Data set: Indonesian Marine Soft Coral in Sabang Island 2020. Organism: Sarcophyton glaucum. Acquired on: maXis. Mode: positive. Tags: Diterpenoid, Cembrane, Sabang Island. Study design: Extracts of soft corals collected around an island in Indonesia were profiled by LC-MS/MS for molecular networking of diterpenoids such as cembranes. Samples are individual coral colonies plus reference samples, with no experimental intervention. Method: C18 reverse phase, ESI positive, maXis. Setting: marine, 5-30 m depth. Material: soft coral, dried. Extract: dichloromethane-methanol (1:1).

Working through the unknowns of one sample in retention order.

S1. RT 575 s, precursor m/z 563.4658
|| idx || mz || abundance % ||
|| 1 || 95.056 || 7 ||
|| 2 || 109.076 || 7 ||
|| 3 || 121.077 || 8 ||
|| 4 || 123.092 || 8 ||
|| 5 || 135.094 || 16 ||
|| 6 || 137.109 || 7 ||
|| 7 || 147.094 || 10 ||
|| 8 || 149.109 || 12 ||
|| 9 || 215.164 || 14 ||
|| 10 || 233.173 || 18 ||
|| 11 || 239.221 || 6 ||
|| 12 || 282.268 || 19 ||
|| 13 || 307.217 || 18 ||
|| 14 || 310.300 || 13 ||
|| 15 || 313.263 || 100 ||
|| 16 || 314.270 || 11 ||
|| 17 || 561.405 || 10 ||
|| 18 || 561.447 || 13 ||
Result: Low-mass fragments fit 121.077 C7H9N2+, 109.076 C6H9N2+.

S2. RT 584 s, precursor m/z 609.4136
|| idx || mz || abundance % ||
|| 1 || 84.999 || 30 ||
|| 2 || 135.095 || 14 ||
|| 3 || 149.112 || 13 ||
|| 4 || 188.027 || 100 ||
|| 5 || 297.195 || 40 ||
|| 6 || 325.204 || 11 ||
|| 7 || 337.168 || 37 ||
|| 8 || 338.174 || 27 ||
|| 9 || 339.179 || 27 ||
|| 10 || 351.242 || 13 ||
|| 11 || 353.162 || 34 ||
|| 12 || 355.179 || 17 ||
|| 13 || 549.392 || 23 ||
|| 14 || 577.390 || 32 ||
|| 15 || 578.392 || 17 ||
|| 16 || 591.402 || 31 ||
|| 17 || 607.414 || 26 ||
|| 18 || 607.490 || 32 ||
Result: Neutral losses: H2O to 591.402, C2H4O2 to 549.392.

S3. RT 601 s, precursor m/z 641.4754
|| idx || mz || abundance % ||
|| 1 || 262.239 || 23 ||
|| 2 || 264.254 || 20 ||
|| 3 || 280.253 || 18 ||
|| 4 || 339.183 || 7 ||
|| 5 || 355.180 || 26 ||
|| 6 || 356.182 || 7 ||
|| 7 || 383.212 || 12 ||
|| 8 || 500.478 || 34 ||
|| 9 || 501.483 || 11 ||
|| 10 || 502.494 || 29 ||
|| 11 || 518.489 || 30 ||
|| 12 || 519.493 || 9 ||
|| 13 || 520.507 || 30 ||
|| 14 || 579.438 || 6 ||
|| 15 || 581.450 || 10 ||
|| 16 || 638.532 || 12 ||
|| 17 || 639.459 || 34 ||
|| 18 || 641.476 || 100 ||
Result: No annotation.

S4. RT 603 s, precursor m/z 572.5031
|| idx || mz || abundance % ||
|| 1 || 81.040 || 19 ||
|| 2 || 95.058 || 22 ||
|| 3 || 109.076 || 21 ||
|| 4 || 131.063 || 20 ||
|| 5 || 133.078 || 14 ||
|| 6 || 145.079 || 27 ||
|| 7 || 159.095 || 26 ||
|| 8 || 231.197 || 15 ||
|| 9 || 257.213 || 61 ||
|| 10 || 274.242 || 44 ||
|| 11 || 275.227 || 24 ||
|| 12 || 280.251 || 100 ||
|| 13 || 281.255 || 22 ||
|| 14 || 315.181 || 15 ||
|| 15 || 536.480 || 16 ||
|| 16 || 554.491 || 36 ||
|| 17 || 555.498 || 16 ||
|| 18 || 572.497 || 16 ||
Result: Neutral losses: H2O to 554.491, 2 H2O to 536.480. Low-mass fragments fit 109.076 C6H9N2+.

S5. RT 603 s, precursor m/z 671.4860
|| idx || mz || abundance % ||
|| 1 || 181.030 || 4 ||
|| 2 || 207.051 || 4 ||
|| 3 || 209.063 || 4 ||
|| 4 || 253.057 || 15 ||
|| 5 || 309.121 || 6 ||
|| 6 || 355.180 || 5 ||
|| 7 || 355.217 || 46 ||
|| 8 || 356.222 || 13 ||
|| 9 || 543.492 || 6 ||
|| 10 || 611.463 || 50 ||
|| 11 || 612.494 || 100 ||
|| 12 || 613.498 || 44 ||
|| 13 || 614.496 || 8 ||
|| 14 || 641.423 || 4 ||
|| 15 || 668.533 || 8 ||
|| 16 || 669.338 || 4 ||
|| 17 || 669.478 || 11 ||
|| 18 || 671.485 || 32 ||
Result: Ion formula C39H68NaO7+; adduct and structure open.

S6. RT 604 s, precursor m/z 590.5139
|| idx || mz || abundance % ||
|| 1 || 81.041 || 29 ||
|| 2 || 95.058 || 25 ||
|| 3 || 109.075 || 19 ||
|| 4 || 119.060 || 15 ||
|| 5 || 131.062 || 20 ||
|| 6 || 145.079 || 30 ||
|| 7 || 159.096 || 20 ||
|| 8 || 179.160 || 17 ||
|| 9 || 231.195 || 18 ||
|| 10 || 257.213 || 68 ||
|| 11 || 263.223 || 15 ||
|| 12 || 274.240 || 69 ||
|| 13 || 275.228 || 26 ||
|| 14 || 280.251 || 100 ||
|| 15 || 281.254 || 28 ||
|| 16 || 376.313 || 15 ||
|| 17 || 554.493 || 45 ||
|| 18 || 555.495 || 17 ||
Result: Neutral losses: 2 H2O to 554.493.

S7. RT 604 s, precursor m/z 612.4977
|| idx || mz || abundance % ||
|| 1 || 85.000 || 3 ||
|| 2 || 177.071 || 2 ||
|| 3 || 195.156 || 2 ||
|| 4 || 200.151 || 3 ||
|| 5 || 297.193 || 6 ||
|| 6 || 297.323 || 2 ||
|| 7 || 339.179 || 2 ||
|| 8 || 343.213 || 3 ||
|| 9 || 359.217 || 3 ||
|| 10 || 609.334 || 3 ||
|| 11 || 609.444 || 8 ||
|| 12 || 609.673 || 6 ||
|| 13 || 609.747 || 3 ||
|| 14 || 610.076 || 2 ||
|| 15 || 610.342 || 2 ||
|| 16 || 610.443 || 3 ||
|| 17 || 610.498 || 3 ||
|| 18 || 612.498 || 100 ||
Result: No confident match or formula.

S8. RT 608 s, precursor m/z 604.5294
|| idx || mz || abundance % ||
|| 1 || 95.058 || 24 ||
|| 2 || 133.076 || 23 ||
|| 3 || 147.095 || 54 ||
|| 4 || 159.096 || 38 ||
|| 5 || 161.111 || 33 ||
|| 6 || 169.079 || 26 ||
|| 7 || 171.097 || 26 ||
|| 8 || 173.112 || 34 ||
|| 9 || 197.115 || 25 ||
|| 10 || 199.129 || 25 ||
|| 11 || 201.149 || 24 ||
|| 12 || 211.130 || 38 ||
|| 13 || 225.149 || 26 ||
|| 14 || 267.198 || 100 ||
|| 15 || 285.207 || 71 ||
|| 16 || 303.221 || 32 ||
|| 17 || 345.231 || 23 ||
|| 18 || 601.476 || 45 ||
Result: No annotation.

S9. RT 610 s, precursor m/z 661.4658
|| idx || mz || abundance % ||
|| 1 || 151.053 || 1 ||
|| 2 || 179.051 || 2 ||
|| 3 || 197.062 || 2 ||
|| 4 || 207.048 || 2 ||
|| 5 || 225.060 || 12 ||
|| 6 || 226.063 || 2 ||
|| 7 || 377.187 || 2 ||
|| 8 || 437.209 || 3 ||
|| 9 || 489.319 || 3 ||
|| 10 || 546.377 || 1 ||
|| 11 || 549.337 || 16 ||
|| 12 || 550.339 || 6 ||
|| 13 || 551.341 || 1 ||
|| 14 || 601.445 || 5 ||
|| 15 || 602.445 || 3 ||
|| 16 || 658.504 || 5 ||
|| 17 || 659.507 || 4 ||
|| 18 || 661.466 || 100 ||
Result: Tentative composition C37H66NaO8+.

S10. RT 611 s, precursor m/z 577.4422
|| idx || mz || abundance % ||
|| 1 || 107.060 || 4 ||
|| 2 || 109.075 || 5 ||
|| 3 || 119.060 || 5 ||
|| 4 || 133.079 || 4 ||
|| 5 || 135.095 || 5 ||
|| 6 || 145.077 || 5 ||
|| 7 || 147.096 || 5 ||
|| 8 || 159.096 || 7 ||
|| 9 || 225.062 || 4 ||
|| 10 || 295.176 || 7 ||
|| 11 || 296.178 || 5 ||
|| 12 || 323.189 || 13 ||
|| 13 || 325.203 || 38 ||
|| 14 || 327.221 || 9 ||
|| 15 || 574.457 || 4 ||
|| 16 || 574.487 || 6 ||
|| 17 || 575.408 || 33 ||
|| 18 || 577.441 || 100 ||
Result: Low-mass fragments fit 119.060 C7H7N2+, 107.060 C6H7N2+.

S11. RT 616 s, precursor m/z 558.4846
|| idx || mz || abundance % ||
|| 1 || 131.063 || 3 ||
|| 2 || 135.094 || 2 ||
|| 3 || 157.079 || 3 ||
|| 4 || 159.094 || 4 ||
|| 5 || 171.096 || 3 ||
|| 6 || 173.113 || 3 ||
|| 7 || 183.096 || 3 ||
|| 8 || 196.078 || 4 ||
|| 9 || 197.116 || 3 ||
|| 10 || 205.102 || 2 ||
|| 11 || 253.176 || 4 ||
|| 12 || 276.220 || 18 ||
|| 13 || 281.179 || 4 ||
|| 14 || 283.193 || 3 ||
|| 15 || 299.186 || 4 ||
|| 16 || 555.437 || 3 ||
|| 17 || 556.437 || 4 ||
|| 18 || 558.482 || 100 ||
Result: Unassigned.

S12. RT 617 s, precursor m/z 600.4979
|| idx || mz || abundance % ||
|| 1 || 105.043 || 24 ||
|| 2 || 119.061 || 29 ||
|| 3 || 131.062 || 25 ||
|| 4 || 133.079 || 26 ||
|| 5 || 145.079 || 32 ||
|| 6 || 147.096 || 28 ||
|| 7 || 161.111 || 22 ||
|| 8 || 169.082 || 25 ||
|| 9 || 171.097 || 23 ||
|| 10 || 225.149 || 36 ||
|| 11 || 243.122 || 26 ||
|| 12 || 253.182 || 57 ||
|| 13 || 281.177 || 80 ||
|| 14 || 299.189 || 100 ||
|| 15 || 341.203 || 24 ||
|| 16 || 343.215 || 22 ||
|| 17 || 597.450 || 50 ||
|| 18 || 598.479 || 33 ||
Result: Low-mass fragments fit 119.061 C7H7N2+.

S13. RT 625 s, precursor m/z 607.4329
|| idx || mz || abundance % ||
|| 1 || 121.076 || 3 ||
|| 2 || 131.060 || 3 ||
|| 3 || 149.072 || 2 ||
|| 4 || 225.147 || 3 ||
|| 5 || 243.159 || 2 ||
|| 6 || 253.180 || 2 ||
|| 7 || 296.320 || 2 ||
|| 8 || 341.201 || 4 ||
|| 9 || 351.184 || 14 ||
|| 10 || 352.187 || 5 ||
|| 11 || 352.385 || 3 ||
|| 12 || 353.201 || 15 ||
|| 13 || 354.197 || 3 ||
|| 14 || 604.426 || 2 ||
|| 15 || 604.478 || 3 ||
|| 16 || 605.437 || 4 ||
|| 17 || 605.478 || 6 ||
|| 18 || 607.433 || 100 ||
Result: Low-mass fragments fit 131.060 C8H7N2+, 121.076 C7H9N2+.

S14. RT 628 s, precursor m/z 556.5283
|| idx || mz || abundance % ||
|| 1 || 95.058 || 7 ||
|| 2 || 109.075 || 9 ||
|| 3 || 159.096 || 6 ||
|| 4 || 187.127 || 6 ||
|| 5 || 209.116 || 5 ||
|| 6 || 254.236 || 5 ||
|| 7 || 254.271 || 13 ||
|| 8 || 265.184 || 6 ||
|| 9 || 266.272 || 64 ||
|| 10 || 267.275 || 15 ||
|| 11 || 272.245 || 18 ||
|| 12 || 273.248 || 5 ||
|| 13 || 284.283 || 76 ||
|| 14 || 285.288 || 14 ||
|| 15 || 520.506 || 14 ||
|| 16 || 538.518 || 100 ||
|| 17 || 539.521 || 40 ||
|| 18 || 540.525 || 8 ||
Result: Neutral losses: H2O to 538.518, 2 H2O to 520.506.

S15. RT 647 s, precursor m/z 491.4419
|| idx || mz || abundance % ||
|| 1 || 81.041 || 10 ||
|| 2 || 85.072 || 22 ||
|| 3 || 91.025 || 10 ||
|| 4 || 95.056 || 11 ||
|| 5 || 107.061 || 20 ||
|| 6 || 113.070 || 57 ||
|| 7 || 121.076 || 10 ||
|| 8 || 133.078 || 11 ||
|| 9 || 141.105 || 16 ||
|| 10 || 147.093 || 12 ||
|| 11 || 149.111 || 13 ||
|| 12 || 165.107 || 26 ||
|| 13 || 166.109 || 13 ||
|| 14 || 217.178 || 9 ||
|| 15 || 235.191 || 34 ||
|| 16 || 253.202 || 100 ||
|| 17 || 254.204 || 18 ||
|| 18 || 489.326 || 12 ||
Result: Low-mass fragments fit 121.076 C7H9N2+.

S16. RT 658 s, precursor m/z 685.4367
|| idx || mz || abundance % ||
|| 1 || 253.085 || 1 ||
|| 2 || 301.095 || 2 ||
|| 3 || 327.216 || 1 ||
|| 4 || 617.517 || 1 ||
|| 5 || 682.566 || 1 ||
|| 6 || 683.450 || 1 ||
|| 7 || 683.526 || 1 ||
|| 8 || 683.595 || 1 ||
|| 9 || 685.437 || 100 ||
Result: Ion formula C42H63NaO4P+; adduct and structure open. This ion alone may not settle the call.

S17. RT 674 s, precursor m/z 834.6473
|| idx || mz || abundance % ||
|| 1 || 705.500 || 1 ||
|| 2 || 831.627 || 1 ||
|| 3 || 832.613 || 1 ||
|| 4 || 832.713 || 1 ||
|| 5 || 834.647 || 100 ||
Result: Tentative composition C47H89NNaO9+. This ion alone may not settle the call.

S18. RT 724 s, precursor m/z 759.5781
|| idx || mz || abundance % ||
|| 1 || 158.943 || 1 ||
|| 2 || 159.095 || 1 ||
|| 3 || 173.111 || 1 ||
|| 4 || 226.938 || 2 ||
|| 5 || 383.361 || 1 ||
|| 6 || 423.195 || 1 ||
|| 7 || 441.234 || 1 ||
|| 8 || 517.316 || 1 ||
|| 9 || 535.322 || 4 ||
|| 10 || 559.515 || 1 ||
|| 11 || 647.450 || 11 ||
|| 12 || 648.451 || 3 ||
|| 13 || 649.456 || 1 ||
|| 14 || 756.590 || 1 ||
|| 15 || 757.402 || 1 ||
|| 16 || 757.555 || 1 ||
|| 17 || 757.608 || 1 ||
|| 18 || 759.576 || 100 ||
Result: Tentative composition C46H79O8+.

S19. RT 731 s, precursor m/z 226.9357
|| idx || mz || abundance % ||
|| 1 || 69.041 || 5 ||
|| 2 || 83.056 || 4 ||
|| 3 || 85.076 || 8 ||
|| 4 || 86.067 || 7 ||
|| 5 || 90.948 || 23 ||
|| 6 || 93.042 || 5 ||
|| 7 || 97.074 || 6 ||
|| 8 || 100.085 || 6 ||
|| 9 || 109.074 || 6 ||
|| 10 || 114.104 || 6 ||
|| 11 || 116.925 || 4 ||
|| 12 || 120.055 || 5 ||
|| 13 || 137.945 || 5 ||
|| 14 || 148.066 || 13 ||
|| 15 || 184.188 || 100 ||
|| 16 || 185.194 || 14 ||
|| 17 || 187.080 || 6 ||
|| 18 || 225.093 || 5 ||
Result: Reads as inorganic or metal-containing ion. This scan alone may not settle the call. Estimated probability 0.78.

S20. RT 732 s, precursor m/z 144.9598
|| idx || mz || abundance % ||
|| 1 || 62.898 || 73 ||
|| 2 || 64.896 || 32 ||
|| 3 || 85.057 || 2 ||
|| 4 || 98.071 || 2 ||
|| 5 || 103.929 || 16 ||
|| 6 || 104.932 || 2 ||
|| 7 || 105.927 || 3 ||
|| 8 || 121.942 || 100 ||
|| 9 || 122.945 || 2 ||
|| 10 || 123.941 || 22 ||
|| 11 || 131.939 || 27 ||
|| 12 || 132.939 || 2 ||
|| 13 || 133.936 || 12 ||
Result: Reads as inorganic or metal-containing ion. Estimated probability 0.80.

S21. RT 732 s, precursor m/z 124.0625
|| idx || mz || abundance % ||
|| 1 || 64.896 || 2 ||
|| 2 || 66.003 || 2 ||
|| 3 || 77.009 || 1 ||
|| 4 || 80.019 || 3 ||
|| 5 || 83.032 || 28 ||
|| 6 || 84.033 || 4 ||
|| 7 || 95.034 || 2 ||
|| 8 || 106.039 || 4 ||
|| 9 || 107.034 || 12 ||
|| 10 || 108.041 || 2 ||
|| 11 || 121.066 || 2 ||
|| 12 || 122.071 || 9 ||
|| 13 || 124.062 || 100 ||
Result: Low-mass fragments fit 107.034 C3H7O4+.

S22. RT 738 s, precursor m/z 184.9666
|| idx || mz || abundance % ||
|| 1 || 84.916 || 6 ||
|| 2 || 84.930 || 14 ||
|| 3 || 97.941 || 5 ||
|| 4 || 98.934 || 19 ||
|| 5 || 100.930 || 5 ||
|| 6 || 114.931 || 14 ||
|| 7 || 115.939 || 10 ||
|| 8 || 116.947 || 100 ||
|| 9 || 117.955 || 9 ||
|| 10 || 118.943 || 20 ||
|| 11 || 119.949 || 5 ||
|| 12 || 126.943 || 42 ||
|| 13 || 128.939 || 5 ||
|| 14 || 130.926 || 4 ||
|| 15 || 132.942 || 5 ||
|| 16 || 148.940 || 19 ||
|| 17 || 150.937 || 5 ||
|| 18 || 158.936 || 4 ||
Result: Reads as inorganic or metal-containing ion. Estimated probability 0.80.

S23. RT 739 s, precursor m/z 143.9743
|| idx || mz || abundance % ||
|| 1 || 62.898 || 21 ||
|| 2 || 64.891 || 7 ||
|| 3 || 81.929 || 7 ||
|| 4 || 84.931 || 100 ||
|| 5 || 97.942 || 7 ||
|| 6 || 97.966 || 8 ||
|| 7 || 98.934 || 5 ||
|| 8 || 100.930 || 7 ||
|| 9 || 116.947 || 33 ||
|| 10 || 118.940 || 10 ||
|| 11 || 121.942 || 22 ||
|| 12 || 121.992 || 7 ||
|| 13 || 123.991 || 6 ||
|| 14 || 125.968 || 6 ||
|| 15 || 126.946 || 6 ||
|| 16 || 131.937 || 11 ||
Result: Reads as inorganic or metal-containing ion. Estimated probability 0.80.

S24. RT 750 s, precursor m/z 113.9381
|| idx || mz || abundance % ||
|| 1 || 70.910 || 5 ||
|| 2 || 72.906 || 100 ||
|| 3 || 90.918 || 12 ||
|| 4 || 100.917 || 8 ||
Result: Reads as inorganic or metal-containing ion. Estimated probability 0.80.

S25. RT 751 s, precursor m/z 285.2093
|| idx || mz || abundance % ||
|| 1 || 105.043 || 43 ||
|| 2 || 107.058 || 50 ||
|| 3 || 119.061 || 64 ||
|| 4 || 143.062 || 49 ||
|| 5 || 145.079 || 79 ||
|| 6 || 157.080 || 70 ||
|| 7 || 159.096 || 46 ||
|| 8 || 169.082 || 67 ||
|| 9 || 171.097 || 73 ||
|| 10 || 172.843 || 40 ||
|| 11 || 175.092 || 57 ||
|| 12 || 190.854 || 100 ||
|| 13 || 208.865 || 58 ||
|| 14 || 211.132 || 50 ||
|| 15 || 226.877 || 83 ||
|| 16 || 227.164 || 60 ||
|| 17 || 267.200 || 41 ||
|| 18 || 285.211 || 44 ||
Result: Low-mass fragments fit 119.061 C7H7N2+.
